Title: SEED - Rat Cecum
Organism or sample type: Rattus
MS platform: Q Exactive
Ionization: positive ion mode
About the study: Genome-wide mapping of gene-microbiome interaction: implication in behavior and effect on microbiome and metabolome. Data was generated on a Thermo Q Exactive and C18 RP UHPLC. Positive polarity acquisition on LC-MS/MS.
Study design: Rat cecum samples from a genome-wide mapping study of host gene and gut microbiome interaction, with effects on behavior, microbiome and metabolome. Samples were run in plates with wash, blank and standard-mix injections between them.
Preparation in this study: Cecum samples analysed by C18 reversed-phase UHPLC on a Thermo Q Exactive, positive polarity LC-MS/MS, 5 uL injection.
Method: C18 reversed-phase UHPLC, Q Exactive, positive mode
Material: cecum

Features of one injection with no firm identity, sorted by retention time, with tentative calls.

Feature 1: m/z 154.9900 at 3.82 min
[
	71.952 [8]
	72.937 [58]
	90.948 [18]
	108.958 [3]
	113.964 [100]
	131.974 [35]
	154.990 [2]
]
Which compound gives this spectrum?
Likely inorganic or metal-containing ion. Confidence 0.80.

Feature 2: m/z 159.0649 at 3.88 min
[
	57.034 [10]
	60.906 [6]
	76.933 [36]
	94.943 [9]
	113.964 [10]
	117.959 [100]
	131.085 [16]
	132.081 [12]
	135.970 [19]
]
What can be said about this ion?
Likely inorganic or metal-containing ion. Confidence 0.80.

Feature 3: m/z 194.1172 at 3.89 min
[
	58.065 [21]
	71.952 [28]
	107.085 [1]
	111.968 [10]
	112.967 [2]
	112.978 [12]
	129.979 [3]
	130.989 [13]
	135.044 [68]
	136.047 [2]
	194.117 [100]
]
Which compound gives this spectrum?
Ion C11H16NO2+, likely [M]+ of C11H16NO2; structure open. Confidence 0.81.
Ranked candidates for C11H16NO2 [M]+: 0.48 (4-carboxyphenyl)methyl-trimethylazanium, C[N+](C)(C)Cc1ccc(C(=O)O)cc1 | 0.03 (3-carboxyphenyl)methyl-trimethylazanium, C[N+](C)(C)Cc1cccc(C(=O)O)c1 | 0.49 not listed
Peak formulas, by exact mass: m/z 194.117 C11H16NO2+ (precursor) | m/z 135.044 C8H7O2+ (C3H9N lost) | m/z 58.065 C3H8N+

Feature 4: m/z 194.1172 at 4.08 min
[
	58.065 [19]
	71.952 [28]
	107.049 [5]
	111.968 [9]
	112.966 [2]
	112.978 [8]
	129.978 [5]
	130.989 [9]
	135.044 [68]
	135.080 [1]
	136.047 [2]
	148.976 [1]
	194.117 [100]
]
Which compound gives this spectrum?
Ion C11H16NO2+, likely [M]+ of C11H16NO2; structure open. Confidence 0.81.
Ranked candidates for C11H16NO2 [M]+: 0.48 (4-carboxyphenyl)methyl-trimethylazanium, C[N+](C)(C)Cc1ccc(C(=O)O)cc1 | 0.03 (3-carboxyphenyl)methyl-trimethylazanium, C[N+](C)(C)Cc1cccc(C(=O)O)c1 | 0.49 not listed
Peak formulas, by exact mass: m/z 194.117 C11H16NO2+ (precursor) | m/z 135.044 C8H7O2+ (C3H9N lost) | m/z 107.049 C7H7O+ (C4H9NO lost) | m/z 58.065 C3H8N+

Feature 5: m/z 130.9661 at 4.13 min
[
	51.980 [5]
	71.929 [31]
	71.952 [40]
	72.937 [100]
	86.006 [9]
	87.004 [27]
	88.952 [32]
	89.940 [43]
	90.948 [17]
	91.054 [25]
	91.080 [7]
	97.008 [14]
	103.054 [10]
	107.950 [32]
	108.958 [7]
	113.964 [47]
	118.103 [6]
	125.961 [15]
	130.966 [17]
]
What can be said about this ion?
Likely inorganic or metal-containing ion. Confidence 0.80.

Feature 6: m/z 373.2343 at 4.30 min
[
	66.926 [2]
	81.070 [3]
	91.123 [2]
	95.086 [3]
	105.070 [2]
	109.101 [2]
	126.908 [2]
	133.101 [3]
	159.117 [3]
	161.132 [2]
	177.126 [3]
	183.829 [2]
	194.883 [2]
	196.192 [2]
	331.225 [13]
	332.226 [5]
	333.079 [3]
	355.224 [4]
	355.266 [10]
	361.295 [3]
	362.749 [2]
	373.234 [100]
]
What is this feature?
Ion C21H34NaO4+, likely [M+Na]+ of C21H34O4; structure open.

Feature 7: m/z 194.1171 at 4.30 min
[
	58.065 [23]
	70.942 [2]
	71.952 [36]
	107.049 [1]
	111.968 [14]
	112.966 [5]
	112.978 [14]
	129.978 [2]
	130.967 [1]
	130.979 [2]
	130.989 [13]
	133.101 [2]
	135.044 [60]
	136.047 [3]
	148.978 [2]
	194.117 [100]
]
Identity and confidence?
Ion C11H16NO2+, likely [M]+ of C11H16NO2; structure open. Confidence 0.81.
Ranked candidates for C11H16NO2 [M]+: 0.48 (4-carboxyphenyl)methyl-trimethylazanium, C[N+](C)(C)Cc1ccc(C(=O)O)cc1 | 0.03 (3-carboxyphenyl)methyl-trimethylazanium, C[N+](C)(C)Cc1cccc(C(=O)O)c1 | 0.49 not listed
Peak formulas, by exact mass: m/z 194.117 C11H16NO2+ (precursor) | m/z 135.044 C8H7O2+ (C3H9N lost) | m/z 58.065 C3H8N+

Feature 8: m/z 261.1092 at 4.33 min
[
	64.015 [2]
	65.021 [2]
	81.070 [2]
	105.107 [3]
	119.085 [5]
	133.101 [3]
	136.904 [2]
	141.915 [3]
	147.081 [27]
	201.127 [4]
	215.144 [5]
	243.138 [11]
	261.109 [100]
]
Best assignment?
Ion C13H18NaO4+, likely [M+Na]+ of C13H18O4; structure open. A better scan would help confirm this. Confidence 0.71.
Peak formulas, by exact mass: m/z 261.109 C13H18NaO4+ (precursor) | m/z 147.081 C10H11O+ | m/z 133.101 C10H13+ | m/z 119.085 C9H11+ | m/z 81.070 C6H9+
